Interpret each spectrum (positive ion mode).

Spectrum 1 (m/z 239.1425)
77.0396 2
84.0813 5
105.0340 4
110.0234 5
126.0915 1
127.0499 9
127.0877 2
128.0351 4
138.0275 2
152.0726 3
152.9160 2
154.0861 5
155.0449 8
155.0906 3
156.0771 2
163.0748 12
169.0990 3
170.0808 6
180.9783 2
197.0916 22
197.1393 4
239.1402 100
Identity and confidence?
Unassigned. Retention 18.7 min.

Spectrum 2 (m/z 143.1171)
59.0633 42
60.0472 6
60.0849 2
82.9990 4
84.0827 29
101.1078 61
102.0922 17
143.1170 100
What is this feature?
C7H15N2O+; most likely C7H14N2O as [M+H]+. No structure assigned. Retention 18.6 min.
Fragment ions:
- 143.1170 = C7H15N2O+ (precursor)
- 102.0922 = C5H12NO+ loss of C2H3N
- 101.1078 = C5H13N2+ loss of C2H2O

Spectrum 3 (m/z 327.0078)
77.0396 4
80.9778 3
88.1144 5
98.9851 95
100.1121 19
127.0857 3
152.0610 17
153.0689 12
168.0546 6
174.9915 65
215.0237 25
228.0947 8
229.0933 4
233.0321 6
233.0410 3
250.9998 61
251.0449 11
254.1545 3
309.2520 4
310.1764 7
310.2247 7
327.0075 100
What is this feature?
C9H19Cl3O4P+; most likely C9H18Cl3O4P as [M+H]+. No structure assigned. Retention 18.7 min.

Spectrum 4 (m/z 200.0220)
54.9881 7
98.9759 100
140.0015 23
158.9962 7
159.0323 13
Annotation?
Likely calcium adduct ion: CaC6H10NO4+. Retention 18.7 min.

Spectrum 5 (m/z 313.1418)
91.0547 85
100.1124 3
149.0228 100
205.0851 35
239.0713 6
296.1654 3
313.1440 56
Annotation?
Likely Benzyl butyl phthalate, CCCCOC(=O)c1ccccc1C(=O)OCc1ccccc1 or a close isomer (C19H20O4, [M+H]+). Class: Benzene and substituted derivatives. Retention 18.5 min.
Fragment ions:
- 313.1440 = C19H21O4+ (precursor)
- 239.0713 = C15H11O3+ loss of C4H10O
- 205.0851 = C12H13O3+
- 149.0228 = C8H5O3+
- 91.0547 = C7H7+
Structure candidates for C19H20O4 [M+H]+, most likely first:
- Benzyl butyl phthalate, CCCCOC(=O)c1ccccc1C(=O)OCc1ccccc1 (0.44)
- something else (0.56)

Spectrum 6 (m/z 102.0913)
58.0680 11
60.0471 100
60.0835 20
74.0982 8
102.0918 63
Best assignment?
Tentative composition C5H12NO+. Retention 18.6 min.

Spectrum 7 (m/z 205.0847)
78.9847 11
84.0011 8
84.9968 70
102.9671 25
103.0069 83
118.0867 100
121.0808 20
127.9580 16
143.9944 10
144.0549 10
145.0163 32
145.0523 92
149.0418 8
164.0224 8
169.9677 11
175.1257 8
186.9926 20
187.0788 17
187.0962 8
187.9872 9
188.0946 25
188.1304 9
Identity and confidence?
Likely calcium adduct ion: CaC6H17N2O3+. This scan alone may not settle the call. Retention 18.5 min.

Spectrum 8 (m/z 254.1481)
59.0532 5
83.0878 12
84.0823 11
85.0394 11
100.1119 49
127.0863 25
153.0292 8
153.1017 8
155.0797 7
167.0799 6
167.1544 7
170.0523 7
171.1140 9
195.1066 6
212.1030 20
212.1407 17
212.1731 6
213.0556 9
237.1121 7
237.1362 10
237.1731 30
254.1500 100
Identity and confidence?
Fragments with one fitting formula: 167.1544 C10H19N2+, 153.0292 C6H5N2O3+, 100.1119 C6H14N+, 85.0394 C3H5N2O+. Retention 18.6 min.

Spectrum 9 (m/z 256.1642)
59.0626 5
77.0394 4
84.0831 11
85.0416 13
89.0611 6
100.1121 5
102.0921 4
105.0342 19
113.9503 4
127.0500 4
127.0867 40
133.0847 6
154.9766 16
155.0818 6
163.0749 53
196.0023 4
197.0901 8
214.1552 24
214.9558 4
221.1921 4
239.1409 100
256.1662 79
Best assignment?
Tentative composition C12H22N3O3+. Retention 18.6 min.

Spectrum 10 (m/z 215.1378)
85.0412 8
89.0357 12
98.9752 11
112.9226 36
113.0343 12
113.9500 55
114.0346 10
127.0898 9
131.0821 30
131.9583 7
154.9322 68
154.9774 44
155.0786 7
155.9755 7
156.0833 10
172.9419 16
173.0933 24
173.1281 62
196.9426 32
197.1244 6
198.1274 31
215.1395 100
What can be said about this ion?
Precursor loses C2H2O to 173.1281. Fragments with one fitting formula: 113.0343 C4H5N2O2+. Retention 18.6 min.

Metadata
Species: Homo sapiens
Material: plasma
Clinical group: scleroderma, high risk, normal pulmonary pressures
Treatment: peak exercise
Method: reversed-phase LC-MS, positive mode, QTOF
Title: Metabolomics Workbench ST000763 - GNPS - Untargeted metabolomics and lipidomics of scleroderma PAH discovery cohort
